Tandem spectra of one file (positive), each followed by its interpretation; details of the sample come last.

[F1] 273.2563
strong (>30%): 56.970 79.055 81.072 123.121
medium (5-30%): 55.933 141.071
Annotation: Ion formula probably C20H33+. This ion alone may not settle the call. It comes off at 1226 s.

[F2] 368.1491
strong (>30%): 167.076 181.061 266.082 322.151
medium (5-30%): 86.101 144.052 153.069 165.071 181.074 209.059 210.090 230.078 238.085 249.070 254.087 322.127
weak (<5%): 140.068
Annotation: Ion formula probably C21H22NO5+. It comes off at 1250 s.

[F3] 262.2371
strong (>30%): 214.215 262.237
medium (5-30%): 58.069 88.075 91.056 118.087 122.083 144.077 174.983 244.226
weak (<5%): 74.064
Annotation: Composition C14H32NO3+; not identified further. A better scan would help confirm this. It comes off at 1252 s.

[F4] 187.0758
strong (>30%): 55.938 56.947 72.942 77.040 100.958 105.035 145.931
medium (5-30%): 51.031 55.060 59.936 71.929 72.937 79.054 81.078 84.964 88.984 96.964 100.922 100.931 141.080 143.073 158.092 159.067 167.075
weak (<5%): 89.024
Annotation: Ion formula probably C12H11O2+. Some main peaks are unassigned, so the spectrum may be mixed. It comes off at 1236 s.

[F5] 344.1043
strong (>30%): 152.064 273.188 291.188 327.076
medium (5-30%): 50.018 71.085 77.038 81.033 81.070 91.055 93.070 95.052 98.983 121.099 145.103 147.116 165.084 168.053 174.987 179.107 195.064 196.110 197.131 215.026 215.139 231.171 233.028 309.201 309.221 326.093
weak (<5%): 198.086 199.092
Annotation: By mass alone: 145.103 C11H13+, 93.070 C7H9+, 91.055 C7H7+, 81.070 C6H9+, 71.085 C5H11+. It comes off at 1249 s.

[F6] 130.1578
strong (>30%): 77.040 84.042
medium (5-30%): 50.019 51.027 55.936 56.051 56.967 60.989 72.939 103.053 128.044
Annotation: Composition C8H20N+; not identified further. Some main peaks are unassigned, so the spectrum may be mixed. It comes off at 1237 s.

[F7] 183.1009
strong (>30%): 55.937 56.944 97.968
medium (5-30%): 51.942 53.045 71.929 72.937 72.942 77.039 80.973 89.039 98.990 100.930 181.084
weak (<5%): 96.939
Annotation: By mass alone: 77.039 C6H5+. It comes off at 1252 s.

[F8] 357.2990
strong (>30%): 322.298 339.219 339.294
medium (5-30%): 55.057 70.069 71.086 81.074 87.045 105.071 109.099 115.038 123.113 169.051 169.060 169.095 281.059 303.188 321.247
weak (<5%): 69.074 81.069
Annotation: Ion formula probably C21H41O4+. It comes off at 1243 s.

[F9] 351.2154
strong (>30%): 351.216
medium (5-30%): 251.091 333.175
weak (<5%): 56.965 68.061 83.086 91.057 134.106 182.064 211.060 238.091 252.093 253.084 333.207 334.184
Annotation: Mass differences fit H2O to 333.207. By mass alone: 83.086 C6H11+. It comes off at 1233 s.

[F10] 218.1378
strong (>30%): 200.128 [C10H18NO3+ loss of H2O]
medium (5-30%): 70.069 84.082 128.110 152.109 156.104 218.139 [C10H20NO4+ precursor]
Annotation: Ion formula probably C10H20NO4+. This spectrum alone may not be enough to confirm it. Confidence 0.68. It comes off at 1253 s.

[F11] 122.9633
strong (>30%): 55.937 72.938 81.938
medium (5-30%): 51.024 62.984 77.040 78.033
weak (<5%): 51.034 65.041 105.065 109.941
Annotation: Reads as inorganic or metal-containing ion. Confidence 0.80. It comes off at 1232 s.

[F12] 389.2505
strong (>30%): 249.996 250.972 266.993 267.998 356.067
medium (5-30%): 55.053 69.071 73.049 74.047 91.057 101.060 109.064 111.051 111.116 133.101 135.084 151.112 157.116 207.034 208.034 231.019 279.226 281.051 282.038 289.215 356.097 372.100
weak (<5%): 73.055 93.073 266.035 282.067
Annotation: By mass alone: 133.101 C10H13+, 55.053 C4H7+. It comes off at 1227 s.

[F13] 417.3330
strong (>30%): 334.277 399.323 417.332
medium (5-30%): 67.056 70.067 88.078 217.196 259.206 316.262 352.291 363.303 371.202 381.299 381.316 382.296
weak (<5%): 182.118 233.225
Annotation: Tentative formulas, best first: C22H45N2O5+, score 0.86. The first would be C22H44N2O5 as [M+H]+. Assuming C22H45N2O5+: main product ions: 399.323 C22H43N2O4+, 382.296 C22H40NO4+, 363.303 C22H39N2O2+, 334.277 C21H36NO2+, 233.225 C12H29N2O2+, 217.196 C16H25+, 182.118 C10H16NO2+. Mass differences fit H2O to 399.323. It comes off at 1235 s.

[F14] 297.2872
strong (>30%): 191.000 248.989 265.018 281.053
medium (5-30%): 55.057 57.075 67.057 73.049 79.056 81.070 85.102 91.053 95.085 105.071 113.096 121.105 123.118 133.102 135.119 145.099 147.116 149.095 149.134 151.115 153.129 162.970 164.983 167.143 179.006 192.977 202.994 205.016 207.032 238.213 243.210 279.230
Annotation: By mass alone: 95.085 C7H11+, 85.102 C6H13+, 81.070 C6H9+. It comes off at 1243 s.

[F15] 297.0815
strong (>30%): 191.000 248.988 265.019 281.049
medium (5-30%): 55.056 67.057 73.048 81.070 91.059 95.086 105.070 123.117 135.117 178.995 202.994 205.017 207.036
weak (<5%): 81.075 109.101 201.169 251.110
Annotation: Reads as siloxane background ion. Confidence 0.95. It comes off at 1253 s.

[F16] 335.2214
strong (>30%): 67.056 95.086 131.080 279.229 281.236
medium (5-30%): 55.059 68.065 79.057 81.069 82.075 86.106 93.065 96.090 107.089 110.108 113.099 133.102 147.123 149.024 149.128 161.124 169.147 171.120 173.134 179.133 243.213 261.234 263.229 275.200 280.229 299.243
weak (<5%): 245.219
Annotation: Ion formula probably C20H31O4+. Some main peaks are unassigned, so the spectrum may be mixed. It comes off at 1244 s.

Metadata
Source given for the study: vinegar
Acquired on: Agilent 5977B,  TripleTOF5600
Run details: material: commercial vinegar
Project: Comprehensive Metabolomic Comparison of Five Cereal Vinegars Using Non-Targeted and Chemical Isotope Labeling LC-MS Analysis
